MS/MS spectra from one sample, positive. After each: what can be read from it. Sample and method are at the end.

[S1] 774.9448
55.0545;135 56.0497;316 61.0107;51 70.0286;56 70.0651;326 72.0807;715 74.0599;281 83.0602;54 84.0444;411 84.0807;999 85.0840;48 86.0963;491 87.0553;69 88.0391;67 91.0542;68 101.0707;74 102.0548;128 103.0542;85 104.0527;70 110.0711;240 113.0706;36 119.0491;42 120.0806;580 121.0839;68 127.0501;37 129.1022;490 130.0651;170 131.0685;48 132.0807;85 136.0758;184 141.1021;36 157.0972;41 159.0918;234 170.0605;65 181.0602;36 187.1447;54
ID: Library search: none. Formula: undetermined. Small ions: 159.0918 C10H11N2+, 136.0758 C8H10NO+, 132.0807 C9H10N+, 130.0651 C9H8N+, 129.1022 C6H13N2O+, 120.0806 C8H10N+, 110.0711 C5H8N3+, 103.0542 C8H7+, 102.0548 C4H8NO2+, 101.0707 C4H9N2O+, 91.0542 C7H7+, 88.0391 C3H6NO2+, 87.0553 C3H7N2O+, 86.0963 C5H12N+, 84.0807 C5H10N+, 84.0444 C4H6NO+, 83.0602 C4H7N2+, 74.0599 C3H8NO+, 72.0807 C4H10N+, 70.0651 C4H8N+, 70.0286 C3H4NO+, 56.0497 C3H6N+, 55.0545 C4H7+. Commonly read as 159.0918 (tryptophan immonium), 136.0758 (tyrosine immonium), 130.0651 (indole methylene), though other structures fit. Eluted at 267 s.

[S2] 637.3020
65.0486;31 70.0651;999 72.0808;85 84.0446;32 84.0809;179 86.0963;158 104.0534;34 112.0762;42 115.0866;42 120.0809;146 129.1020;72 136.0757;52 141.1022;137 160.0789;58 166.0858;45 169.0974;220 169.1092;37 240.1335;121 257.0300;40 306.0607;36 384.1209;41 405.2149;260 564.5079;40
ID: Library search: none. Formula: undetermined. Small ions: 141.1022 C7H13N2O+, 136.0757 C8H10NO+, 120.0809 C8H10N+, 86.0963 C5H12N+, 84.0809 C5H10N+, 72.0808 C4H10N+, 70.0651 C4H8N+. Commonly read as 86.0963 (leucine or isoleucine immonium), 84.0809 (lysine or pipecolate immonium), 70.0651 (proline immonium), though other structures fit. Eluted at 248 s.

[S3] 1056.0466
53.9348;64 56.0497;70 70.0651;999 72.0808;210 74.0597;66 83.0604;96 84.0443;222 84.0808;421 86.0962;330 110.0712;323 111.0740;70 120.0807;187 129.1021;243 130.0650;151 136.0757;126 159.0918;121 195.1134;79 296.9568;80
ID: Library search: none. Formula: undetermined. Small ions: 159.0918 C10H11N2+, 136.0757 C8H10NO+, 130.0650 C9H8N+, 129.1021 C6H13N2O+, 120.0807 C8H10N+, 110.0712 C5H8N3+, 86.0962 C5H12N+, 84.0808 C5H10N+, 84.0443 C4H6NO+, 83.0604 C4H7N2+, 74.0597 C3H8NO+, 72.0808 C4H10N+, 70.0651 C4H8N+, 56.0497 C3H6N+. Commonly read as 130.0650 (indole methylene), 120.0807 (phenylalanine immonium), 110.0712 (histidine immonium), though other structures fit. Eluted at 291 s.

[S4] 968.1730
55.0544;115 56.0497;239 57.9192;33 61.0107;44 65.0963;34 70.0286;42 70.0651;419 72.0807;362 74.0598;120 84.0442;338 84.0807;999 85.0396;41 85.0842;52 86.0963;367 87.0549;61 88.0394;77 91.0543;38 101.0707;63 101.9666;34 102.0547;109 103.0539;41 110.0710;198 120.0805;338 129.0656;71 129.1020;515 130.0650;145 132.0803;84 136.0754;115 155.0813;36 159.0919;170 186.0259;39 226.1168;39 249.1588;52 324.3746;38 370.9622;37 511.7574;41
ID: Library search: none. Formula: undetermined. Small ions: 159.0919 C10H11N2+, 136.0754 C8H10NO+, 132.0803 C9H10N+, 130.0650 C9H8N+, 129.1020 C6H13N2O+, 129.0656 C5H9N2O2+, 120.0805 C8H10N+, 110.0710 C5H8N3+, 102.0547 C4H8NO2+, 101.0707 C4H9N2O+, 88.0394 C3H6NO2+, 87.0549 C3H7N2O+, 86.0963 C5H12N+, 84.0807 C5H10N+, 84.0442 C4H6NO+, 74.0598 C3H8NO+, 72.0807 C4H10N+, 70.0651 C4H8N+, 56.0497 C3H6N+, 55.0544 C4H7+. Commonly read as 159.0919 (tryptophan immonium), 120.0805 (phenylalanine immonium), 110.0710 (histidine immonium), though other structures fit. Eluted at 271 s.

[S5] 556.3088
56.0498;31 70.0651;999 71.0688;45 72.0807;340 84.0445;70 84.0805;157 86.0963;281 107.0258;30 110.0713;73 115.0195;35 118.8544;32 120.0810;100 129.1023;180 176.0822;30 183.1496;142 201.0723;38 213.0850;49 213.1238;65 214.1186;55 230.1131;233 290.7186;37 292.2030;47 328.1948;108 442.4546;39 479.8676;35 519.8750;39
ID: Ion C24H42N7O8+, likely [M+H]+ of C24H41N7O8; structure open. This scan alone may not settle the call. Eluted at 227 s.
Fragment ions: m/z 230.1131 C9H16N3O4+ | m/z 214.1186 C9H16N3O3+ | m/z 213.1238 C10H17N2O3+ | m/z 183.1496 C10H19N2O+ | m/z 129.1023 C6H13N2O+ | m/z 120.0810 C8H10N+ | m/z 110.0713 C5H8N3+ | m/z 86.0963 C5H12N+ | m/z 84.0805 C5H10N+ | m/z 84.0445 C4H6NO+ | m/z 72.0807 C4H10N+ | m/z 70.0651 C4H8N+

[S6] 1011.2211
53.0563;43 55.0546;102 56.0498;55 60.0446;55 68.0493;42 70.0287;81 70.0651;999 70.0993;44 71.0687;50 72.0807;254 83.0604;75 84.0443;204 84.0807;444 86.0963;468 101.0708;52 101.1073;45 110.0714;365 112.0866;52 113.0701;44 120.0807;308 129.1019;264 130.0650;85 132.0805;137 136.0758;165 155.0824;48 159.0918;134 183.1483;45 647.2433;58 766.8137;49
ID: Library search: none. Formula: undetermined. Small ions: 159.0918 C10H11N2+, 136.0758 C8H10NO+, 132.0805 C9H10N+, 130.0650 C9H8N+, 120.0807 C8H10N+, 112.0866 C5H10N3+, 101.0708 C4H9N2O+, 86.0963 C5H12N+, 84.0807 C5H10N+, 84.0443 C4H6NO+, 83.0604 C4H7N2+, 72.0807 C4H10N+, 70.0651 C4H8N+, 70.0287 C3H4NO+, 60.0446 C2H6NO+, 56.0498 C3H6N+, 55.0546 C4H7+. Commonly read as 136.0758 (tyrosine immonium), 120.0807 (phenylalanine immonium), 86.0963 (leucine or isoleucine immonium), though other structures fit. Eluted at 293 s.

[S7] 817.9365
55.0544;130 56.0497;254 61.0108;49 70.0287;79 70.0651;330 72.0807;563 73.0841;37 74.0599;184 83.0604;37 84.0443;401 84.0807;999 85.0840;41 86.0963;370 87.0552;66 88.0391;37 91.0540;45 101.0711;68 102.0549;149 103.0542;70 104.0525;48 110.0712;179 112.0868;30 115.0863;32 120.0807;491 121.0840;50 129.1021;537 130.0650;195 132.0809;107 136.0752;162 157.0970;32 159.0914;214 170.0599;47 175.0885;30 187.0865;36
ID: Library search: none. Formula: undetermined. Small ions: 159.0914 C10H11N2+, 132.0809 C9H10N+, 130.0650 C9H8N+, 129.1021 C6H13N2O+, 120.0807 C8H10N+, 110.0712 C5H8N3+, 103.0542 C8H7+, 102.0549 C4H8NO2+, 101.0711 C4H9N2O+, 87.0552 C3H7N2O+, 86.0963 C5H12N+, 84.0807 C5H10N+, 84.0443 C4H6NO+, 74.0599 C3H8NO+, 72.0807 C4H10N+, 70.0651 C4H8N+, 70.0287 C3H4NO+, 56.0497 C3H6N+, 55.0544 C4H7+. Commonly read as 159.0914 (tryptophan immonium), 130.0650 (indole methylene), 120.0807 (phenylalanine immonium), though other structures fit. Eluted at 270 s.

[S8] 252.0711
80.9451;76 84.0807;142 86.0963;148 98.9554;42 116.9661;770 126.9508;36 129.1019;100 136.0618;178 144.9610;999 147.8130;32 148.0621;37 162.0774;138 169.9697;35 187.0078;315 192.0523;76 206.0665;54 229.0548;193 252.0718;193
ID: Tentative composition C9H10N5O4+. This scan alone may not settle the call. Some main peaks are unassigned, so the spectrum may be mixed. Eluted at 88 s.

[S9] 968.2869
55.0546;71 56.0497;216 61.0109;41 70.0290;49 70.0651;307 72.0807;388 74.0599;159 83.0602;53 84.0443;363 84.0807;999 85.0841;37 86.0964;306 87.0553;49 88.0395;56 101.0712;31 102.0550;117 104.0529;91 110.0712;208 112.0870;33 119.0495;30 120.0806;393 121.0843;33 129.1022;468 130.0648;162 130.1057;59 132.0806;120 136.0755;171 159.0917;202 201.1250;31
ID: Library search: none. Formula: undetermined. Small ions: 159.0917 C10H11N2+, 136.0755 C8H10NO+, 132.0806 C9H10N+, 130.0648 C9H8N+, 129.1022 C6H13N2O+, 120.0806 C8H10N+, 110.0712 C5H8N3+, 102.0550 C4H8NO2+, 88.0395 C3H6NO2+, 86.0964 C5H12N+, 84.0807 C5H10N+, 84.0443 C4H6NO+, 83.0602 C4H7N2+, 74.0599 C3H8NO+, 72.0807 C4H10N+, 70.0651 C4H8N+, 56.0497 C3H6N+, 55.0546 C4H7+. Commonly read as 159.0917 (tryptophan immonium), 136.0755 (tyrosine immonium), 130.0648 (indole methylene), though other structures fit. Eluted at 269 s.

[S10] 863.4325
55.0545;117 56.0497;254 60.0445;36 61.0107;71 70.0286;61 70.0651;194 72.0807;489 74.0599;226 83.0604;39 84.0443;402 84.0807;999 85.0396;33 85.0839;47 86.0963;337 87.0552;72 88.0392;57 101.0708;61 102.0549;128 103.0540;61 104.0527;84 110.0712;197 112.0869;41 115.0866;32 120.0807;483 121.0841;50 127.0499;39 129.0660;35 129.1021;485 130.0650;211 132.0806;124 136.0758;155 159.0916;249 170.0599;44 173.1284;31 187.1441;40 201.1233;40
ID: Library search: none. Formula: undetermined. Small ions: 159.0916 C10H11N2+, 136.0758 C8H10NO+, 132.0806 C9H10N+, 130.0650 C9H8N+, 129.1021 C6H13N2O+, 120.0807 C8H10N+, 110.0712 C5H8N3+, 103.0540 C8H7+, 102.0549 C4H8NO2+, 101.0708 C4H9N2O+, 88.0392 C3H6NO2+, 87.0552 C3H7N2O+, 86.0963 C5H12N+, 84.0807 C5H10N+, 84.0443 C4H6NO+, 74.0599 C3H8NO+, 72.0807 C4H10N+, 70.0651 C4H8N+, 70.0286 C3H4NO+, 56.0497 C3H6N+, 55.0545 C4H7+. Commonly read as 159.0916 (tryptophan immonium), 136.0758 (tyrosine immonium), 130.0650 (indole methylene), though other structures fit. Eluted at 268 s.

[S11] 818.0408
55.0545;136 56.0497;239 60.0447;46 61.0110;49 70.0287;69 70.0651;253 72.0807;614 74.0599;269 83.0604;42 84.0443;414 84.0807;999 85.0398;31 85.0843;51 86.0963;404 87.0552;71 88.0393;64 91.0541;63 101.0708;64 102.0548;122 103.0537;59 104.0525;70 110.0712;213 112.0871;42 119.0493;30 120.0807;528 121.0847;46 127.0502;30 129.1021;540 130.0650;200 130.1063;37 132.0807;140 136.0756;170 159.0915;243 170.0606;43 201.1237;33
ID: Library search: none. Formula: undetermined. Small ions: 159.0915 C10H11N2+, 136.0756 C8H10NO+, 132.0807 C9H10N+, 130.0650 C9H8N+, 129.1021 C6H13N2O+, 120.0807 C8H10N+, 110.0712 C5H8N3+, 103.0537 C8H7+, 102.0548 C4H8NO2+, 101.0708 C4H9N2O+, 91.0541 C7H7+, 88.0393 C3H6NO2+, 87.0552 C3H7N2O+, 86.0963 C5H12N+, 84.0807 C5H10N+, 84.0443 C4H6NO+, 74.0599 C3H8NO+, 72.0807 C4H10N+, 70.0651 C4H8N+, 70.0287 C3H4NO+, 56.0497 C3H6N+, 55.0545 C4H7+. Commonly read as 159.0915 (tryptophan immonium), 136.0756 (tyrosine immonium), 130.0650 (indole methylene), though other structures fit. Eluted at 268 s.

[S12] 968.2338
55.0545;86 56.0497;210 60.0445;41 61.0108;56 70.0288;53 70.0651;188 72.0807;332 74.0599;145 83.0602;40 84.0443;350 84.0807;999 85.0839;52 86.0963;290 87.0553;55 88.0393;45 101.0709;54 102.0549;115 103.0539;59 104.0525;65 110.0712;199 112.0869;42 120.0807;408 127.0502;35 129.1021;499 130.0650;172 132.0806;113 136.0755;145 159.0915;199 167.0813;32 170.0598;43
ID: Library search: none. Formula: undetermined. Small ions: 159.0915 C10H11N2+, 136.0755 C8H10NO+, 132.0806 C9H10N+, 130.0650 C9H8N+, 129.1021 C6H13N2O+, 120.0807 C8H10N+, 110.0712 C5H8N3+, 103.0539 C8H7+, 102.0549 C4H8NO2+, 101.0709 C4H9N2O+, 87.0553 C3H7N2O+, 86.0963 C5H12N+, 84.0807 C5H10N+, 84.0443 C4H6NO+, 74.0599 C3H8NO+, 72.0807 C4H10N+, 70.0651 C4H8N+, 70.0288 C3H4NO+, 56.0497 C3H6N+, 55.0545 C4H7+. Commonly read as 159.0915 (tryptophan immonium), 130.0650 (indole methylene), 120.0807 (phenylalanine immonium), though other structures fit. Eluted at 267 s.

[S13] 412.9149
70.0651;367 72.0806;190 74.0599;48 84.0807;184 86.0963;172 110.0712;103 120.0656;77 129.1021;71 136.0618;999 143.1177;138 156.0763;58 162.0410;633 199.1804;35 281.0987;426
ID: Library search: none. Formula: undetermined. Small ions: 162.0410 C6H4N5O+, 156.0763 C6H10N3O2+, 143.1177 C7H15N2O+, 136.0618 C5H6N5+, 129.1021 C6H13N2O+, 120.0656 C4H10NO3+, 110.0712 C5H8N3+, 86.0963 C5H12N+, 84.0807 C5H10N+, 72.0806 C4H10N+, 70.0651 C4H8N+. Commonly read as 136.0618 (protonated adenine), 86.0963 (leucine or isoleucine immonium), 84.0807 (lysine or pipecolate immonium), though other structures fit. Eluted at 200 s.

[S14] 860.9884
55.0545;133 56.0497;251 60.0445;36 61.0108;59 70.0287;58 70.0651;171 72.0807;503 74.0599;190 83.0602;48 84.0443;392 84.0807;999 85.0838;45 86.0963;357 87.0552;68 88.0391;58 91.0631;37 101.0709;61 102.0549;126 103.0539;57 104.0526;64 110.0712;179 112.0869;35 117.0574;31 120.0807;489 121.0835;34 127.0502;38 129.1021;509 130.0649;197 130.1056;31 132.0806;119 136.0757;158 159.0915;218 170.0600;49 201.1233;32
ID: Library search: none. Formula: undetermined. Small ions: 159.0915 C10H11N2+, 136.0757 C8H10NO+, 132.0806 C9H10N+, 130.0649 C9H8N+, 129.1021 C6H13N2O+, 120.0807 C8H10N+, 110.0712 C5H8N3+, 103.0539 C8H7+, 102.0549 C4H8NO2+, 101.0709 C4H9N2O+, 88.0391 C3H6NO2+, 87.0552 C3H7N2O+, 86.0963 C5H12N+, 84.0807 C5H10N+, 84.0443 C4H6NO+, 74.0599 C3H8NO+, 72.0807 C4H10N+, 70.0651 C4H8N+, 70.0287 C3H4NO+, 56.0497 C3H6N+, 55.0545 C4H7+. Commonly read as 159.0915 (tryptophan immonium), 136.0757 (tyrosine immonium), 130.0649 (indole methylene), though other structures fit. Eluted at 267 s.

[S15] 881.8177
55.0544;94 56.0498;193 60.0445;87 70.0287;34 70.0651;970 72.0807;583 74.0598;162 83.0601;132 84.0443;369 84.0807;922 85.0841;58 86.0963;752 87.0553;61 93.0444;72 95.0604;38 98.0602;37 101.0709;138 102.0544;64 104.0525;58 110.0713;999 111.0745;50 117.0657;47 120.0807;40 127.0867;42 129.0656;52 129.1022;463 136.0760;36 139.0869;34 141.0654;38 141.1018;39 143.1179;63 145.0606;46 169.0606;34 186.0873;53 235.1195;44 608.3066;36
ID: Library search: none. Formula: undetermined. Small ions: 143.1179 C7H15N2O+, 129.1022 C6H13N2O+, 129.0656 C5H9N2O2+, 110.0713 C5H8N3+, 102.0544 C4H8NO2+, 101.0709 C4H9N2O+, 93.0444 C5H5N2+, 87.0553 C3H7N2O+, 86.0963 C5H12N+, 84.0807 C5H10N+, 84.0443 C4H6NO+, 83.0601 C4H7N2+, 74.0598 C3H8NO+, 72.0807 C4H10N+, 70.0651 C4H8N+, 60.0445 C2H6NO+, 56.0498 C3H6N+, 55.0544 C4H7+. Commonly read as 110.0713 (histidine immonium), 86.0963 (leucine or isoleucine immonium), 84.0807 (lysine or pipecolate immonium), though other structures fit. Eluted at 251 s.

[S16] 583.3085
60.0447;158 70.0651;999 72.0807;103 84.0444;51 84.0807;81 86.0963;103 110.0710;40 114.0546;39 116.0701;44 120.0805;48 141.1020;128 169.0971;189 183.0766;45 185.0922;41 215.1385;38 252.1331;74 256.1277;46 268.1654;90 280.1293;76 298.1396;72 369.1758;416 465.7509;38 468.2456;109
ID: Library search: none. Candidate ion formulas, none certain: C26H43N6O9+ 0.14. Small ions: 169.0971 C8H13N2O2+, 141.1020 C7H13N2O+, 86.0963 C5H12N+, 84.0807 C5H10N+, 84.0444 C4H6NO+, 72.0807 C4H10N+, 70.0651 C4H8N+, 60.0447 C2H6NO+. Commonly read as 70.0651 (proline immonium), though other structures fit. Eluted at 239 s.

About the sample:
Organism: Mus musculus
Mass spectrometer: Q Exactive
Study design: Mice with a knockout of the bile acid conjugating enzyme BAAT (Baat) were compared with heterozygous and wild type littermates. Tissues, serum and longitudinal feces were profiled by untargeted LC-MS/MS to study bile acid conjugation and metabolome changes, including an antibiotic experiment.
Genotype: Baat knockout
Material: jejunum
Extract: 70% methanol
Dataset: BAAT knockout mouse metabolome
